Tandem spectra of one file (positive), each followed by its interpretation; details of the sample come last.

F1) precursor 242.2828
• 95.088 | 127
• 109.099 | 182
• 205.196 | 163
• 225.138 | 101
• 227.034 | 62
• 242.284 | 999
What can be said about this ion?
Ion formula probably C16H36N+. This scan alone may not settle the call. It comes off at 5.9 min.

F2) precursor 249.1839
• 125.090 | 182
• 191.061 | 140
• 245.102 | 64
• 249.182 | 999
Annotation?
The ion is C16H25O2+. This scan alone may not settle the call. It comes off at 6.0 min.

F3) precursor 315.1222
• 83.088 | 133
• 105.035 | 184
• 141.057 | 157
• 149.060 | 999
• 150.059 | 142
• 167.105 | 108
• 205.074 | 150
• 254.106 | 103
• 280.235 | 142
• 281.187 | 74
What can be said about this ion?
[M+H]+ of C18H18O5, probably Diethylene glycol dibenzoate, O=C(OCCOCCOC(=O)c1ccccc1)c1ccccc1. It comes off at 6.0 min.

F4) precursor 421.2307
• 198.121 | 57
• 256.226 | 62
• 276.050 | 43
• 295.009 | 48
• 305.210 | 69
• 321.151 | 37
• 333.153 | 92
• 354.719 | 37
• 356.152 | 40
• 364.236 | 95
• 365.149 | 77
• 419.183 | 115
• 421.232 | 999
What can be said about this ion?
The ion is C18H39NaO7P+. This scan alone may not settle the call. It comes off at 6.1 min.

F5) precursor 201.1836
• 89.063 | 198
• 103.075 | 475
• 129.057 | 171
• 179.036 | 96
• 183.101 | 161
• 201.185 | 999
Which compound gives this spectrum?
The ion is C12H25O2+. This scan alone may not settle the call. It comes off at 6.3 min.

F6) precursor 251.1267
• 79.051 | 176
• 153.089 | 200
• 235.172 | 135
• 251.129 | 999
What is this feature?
Ion formula probably C14H19O4+. Possibly formed in the source. It comes off at 6.3 min.

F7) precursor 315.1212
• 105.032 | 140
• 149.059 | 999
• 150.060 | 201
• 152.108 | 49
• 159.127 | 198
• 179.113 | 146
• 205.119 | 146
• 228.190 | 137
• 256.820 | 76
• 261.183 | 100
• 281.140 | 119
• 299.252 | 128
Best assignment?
Ion formula probably C18H19O5+. This scan alone may not settle the call. It comes off at 6.6 min.

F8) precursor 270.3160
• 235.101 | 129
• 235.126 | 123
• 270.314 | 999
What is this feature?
Ion formula probably C18H40N+. This scan alone may not settle the call. It comes off at 6.8 min.

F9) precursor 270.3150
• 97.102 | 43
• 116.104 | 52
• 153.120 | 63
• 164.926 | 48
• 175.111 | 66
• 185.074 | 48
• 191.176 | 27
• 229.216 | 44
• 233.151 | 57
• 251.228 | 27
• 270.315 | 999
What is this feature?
Ion formula probably C18H40N+. It comes off at 6.8 min.

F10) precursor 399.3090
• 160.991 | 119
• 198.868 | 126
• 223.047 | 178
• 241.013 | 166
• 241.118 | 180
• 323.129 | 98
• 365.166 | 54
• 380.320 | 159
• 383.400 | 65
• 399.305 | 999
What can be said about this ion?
Ion formula probably C21H44NaO5+. Another ion of the same compound would help confirm this. It comes off at 6.8 min.

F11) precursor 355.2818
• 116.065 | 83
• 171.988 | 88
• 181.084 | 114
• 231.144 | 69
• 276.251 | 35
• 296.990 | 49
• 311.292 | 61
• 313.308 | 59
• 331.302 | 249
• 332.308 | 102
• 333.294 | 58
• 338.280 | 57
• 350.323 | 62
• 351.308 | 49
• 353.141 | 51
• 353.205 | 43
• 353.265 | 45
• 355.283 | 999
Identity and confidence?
Neutral losses: CO2 to 311.292. The ion is C21H39O4+. This scan alone may not settle the call. It comes off at 6.8 min.

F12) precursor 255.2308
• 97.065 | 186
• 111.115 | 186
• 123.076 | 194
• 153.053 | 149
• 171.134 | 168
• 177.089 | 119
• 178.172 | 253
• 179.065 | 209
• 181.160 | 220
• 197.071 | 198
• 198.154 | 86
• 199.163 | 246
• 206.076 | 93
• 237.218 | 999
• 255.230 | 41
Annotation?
Likely formula C16H30O2 ([M+H]+, ion C16H31O2+). It comes off at 6.9 min.

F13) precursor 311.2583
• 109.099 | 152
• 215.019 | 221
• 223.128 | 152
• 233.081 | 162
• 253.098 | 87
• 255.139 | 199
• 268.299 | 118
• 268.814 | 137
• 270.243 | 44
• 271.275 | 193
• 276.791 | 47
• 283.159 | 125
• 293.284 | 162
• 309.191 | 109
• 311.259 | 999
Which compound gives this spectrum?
Ion formula probably C19H35O3+. This scan alone may not settle the call. Much of the strong signal is not assigned to this ion. It comes off at 6.9 min.

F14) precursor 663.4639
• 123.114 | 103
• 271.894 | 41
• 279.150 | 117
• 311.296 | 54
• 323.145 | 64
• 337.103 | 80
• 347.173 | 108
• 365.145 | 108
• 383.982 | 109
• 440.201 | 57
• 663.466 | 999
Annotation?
Ion formula probably C33H68NaO11+. Another ion of the same compound would help confirm this. It comes off at 6.9 min.

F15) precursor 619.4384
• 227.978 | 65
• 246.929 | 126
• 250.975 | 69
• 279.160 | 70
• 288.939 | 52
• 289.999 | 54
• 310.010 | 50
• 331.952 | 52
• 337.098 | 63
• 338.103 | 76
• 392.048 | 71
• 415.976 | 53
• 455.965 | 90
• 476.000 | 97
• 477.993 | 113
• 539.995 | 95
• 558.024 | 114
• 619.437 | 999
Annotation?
Ion formula probably C31H64NaO10+. Another ion of the same compound would help confirm this. It comes off at 6.9 min.

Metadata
Mass spectrometer: maXis
Run type: blank
Study: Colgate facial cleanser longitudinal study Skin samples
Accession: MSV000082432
